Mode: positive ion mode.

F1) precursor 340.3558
55.0537	2	C4H7+
57.0329	1	C3H5O+
57.0693	10	C4H9+
67.0536	1	C5H7+
69.0692	3	C5H9+
71.0484	1	C4H7O+
71.0848	4	C5H11+
74.0593	4	C3H8NO+
81.0690	1	C6H9+
83.0846	2	C6H11+
85.1003	2	C6H13+
86.0593	1	C4H8NO+
88.0748	13	C4H10NO+
91.0565	1
95.0846	1	C7H11+
97.1002	1	C7H13+
100.0747	1	C5H10NO+
102.0903	8	C5H12NO+
109.1002	1
116.1060	3	C6H14NO+
121.1001	1
130.1216	1	C7H16NO+
144.1372	1	C8H18NO+
158.1528	1	C9H20NO+
186.1840	1	C11H24NO+
214.2152	1	C13H28NO+
340.3557	100	precursor
Annotation: [M+H]+ of C22H45NO; a weak lead is Docosanamide, CCCCCCCCCCCCCCCCCCCCCC(N)=O or something close to it. Class: Fatty Acyls. RT = 937 s.
Ranked candidates for C22H45NO [M+H]+: Docosanamide, CCCCCCCCCCCCCCCCCCCCCC(N)=O: 64%; other: 36%

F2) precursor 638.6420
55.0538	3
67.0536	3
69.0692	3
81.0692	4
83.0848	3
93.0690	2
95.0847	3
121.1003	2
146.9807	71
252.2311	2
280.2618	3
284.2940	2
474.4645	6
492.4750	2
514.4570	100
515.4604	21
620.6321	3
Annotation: Composition C41H84NO3+; not identified further. Some main peaks are unassigned, so the spectrum may be mixed. RT = 938 s

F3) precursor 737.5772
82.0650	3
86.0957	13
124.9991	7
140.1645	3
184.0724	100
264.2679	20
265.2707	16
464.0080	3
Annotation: Fragments with one fitting formula: 86.0957 C5H12N+. Candidate ion formulas, none certain: C39H82N2O8P+ 0.47. RT = 948 s

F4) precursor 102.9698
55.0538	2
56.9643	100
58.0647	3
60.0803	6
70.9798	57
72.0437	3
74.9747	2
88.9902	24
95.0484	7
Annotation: Reads as calcium adduct ion (CaCH3O3+). RT = 950 s

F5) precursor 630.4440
55.0538	26	C4H7+
57.0330	9	C3H5O+
57.0694	25	C4H9+
67.0536	28	C5H7+
68.0654	5
69.0693	34	C5H9+
71.0850	9	C5H11+
72.0498	4
79.0536	23	C6H7+
81.0691	27	C6H9+
82.0645	5	C5H8N+
83.0484	7	C5H7O+
83.0848	21	C6H11+
85.1008	7	C6H13+
86.0956	10	C5H12N+
93.0691	26	C7H9+
95.0847	23	C7H11+
97.1002	26	C7H13+
104.1062	54	C5H14NO+
107.0847	15	C8H11+
109.1004	14	C8H13+
111.1155	4	C8H15+
121.1001	20	C9H13+
135.1158	14	C10H15+
146.9806	9	C2H5NaO4P+
250.2517	7	C17H32N+
262.2516	63	C18H32N+
264.2671	59	C18H34N+
280.2612	6	C18H34NO+
282.2771	4	C18H36NO+
390.3715	45
425.3988	5
436.3568	5
571.3719	19
612.6049	100
630.4420	6	precursor
Annotation: Tentative composition C32H66NNaO7P+. Class: Glycerophospholipids. RT = 951 s

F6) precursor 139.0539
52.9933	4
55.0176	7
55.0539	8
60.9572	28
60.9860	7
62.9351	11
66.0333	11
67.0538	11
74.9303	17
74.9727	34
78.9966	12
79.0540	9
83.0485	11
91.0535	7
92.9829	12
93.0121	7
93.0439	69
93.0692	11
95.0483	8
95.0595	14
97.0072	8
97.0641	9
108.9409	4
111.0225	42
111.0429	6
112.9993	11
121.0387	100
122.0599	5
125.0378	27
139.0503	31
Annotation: Mass differences fit C2H4 to 111.0225. RT = 951 s

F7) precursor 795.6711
60.0803	5	C3H10N+
86.0957	23	C5H12N+
87.0991	2
104.1064	3
124.9989	10	C2H6O4P+
184.0725	100	C5H15NO4P+
185.0758	12
264.2683	6
265.2713	5
Annotation: A weak lead: SM 42:2;O2, C47H93N2O6P, [M+H-H2O]+. This ion alone may not settle the call. RT = 951 s

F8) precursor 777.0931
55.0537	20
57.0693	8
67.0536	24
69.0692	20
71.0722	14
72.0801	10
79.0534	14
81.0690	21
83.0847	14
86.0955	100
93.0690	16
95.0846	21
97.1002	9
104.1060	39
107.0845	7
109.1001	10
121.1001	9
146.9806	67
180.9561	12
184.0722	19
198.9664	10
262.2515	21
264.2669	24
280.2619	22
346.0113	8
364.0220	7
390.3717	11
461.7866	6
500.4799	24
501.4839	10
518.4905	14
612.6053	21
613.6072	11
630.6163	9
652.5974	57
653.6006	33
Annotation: Fragments with one fitting formula: 121.1001 C9H13+, 109.1001 C8H13+, 107.0845 C8H11+, 104.1060 C5H14NO+, 97.1002 C7H13+, 95.0846 C7H11+, 93.0690 C7H9+, 86.0955 C5H12N+, 83.0847 C6H11+, 81.0690 C6H9+, 79.0534 C6H7+, 72.0801 C4H10N+, 69.0692 C5H9+, 67.0536 C5H7+, 57.0693 C4H9+, 55.0537 C4H7+. Commonly read as 104.1060 (choline), though other structures fit. RT = 952 s

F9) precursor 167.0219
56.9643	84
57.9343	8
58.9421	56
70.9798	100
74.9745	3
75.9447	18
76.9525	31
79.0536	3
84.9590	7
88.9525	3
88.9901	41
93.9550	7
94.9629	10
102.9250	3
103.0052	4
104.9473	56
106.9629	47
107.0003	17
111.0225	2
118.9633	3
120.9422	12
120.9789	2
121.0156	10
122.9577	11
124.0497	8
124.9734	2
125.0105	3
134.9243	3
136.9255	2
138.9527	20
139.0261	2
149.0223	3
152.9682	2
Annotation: Reads as inorganic or metal-containing ion. RT = 952 s

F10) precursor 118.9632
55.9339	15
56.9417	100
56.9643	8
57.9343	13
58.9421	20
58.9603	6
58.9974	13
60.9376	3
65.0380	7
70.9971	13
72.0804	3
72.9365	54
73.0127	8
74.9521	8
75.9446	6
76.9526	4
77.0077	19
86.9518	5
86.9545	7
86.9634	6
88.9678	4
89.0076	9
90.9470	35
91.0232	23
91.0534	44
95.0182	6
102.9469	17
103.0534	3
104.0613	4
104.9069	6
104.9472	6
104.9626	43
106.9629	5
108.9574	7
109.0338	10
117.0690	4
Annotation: Reads as inorganic or metal-containing ion. RT = 953 s

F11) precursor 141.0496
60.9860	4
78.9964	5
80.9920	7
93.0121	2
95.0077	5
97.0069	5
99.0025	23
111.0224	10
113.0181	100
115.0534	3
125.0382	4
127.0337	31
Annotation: Mass differences fit C2H4 to 113.0181, C3H6 to 99.0025. RT = 953 s

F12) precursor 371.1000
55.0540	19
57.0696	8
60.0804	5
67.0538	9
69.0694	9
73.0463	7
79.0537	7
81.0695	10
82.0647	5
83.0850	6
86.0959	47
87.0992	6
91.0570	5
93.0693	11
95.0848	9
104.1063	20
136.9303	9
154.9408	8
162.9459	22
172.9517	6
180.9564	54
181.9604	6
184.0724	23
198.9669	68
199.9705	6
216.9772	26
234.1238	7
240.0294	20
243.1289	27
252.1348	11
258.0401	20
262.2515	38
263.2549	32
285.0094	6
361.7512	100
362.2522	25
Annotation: Fragments with one fitting formula: 104.1063 C5H14NO+, 95.0848 C7H11+, 93.0693 C7H9+, 86.0959 C5H12N+, 83.0850 C6H11+, 82.0647 C5H8N+, 81.0695 C6H9+, 79.0537 C6H7+, 69.0694 C5H9+, 67.0538 C5H7+, 60.0804 C3H10N+, 57.0696 C4H9+, 55.0540 C4H7+. Commonly read as 104.1063 (choline), though other structures fit. RT = 956 s

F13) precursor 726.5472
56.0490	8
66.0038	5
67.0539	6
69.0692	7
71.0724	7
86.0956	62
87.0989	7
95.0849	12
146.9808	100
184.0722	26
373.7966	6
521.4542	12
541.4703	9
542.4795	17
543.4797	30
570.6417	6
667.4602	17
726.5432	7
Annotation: Fragments with one fitting formula: 95.0849 C7H11+, 86.0956 C5H12N+, 69.0692 C5H9+, 67.0539 C5H7+, 56.0490 C3H6N+. RT = 957 s

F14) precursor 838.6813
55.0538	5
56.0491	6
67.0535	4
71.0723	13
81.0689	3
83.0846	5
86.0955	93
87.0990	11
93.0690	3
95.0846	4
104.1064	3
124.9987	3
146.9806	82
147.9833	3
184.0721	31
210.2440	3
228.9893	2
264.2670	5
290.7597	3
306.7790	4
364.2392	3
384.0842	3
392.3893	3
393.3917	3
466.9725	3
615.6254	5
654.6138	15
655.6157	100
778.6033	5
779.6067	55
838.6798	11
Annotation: Tentative composition C47H95N2NaO6P+. What was isolated is the M+1 isotope of that ion. RT = 960 s

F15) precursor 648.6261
60.0436	3
67.0537	4	C5H7+
81.0693	3
95.0846	5	C7H11+
184.0717	10
250.2517	12	C17H32N+
262.2198	5
262.2516	100	C18H32N+
280.2627	12
376.2623	4
504.2038	3
Annotation: A weak lead: Cer 42:2;O2, C42H81NO3, [M+H]+. RT = 961 s

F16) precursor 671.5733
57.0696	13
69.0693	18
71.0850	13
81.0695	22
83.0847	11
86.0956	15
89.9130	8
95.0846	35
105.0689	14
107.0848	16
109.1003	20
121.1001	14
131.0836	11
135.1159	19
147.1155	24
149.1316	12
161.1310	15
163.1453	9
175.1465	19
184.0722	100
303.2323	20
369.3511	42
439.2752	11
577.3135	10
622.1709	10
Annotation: Fragments with one fitting formula: 161.1310 C12H17+, 149.1316 C11H17+, 147.1155 C11H15+, 135.1159 C10H15+, 121.1001 C9H13+, 109.1003 C8H13+, 107.0848 C8H11+, 105.0689 C8H9+, 95.0846 C7H11+, 86.0956 C5H12N+, 83.0847 C6H11+, 81.0695 C6H9+, 71.0850 C5H11+, 69.0693 C5H9+, 57.0696 C4H9+. RT = 962 s

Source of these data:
Source: Homo sapiens
MS platform: Orbitrap Fusion Lumos
Study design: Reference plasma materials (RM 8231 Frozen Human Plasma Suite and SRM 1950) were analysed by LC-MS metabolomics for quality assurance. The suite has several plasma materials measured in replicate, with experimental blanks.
Sample metadata: extract: cold ethanol protein precipitation; material: plasma (NIST SRM 1950); method: C18 HSS T3, positive mode
Project: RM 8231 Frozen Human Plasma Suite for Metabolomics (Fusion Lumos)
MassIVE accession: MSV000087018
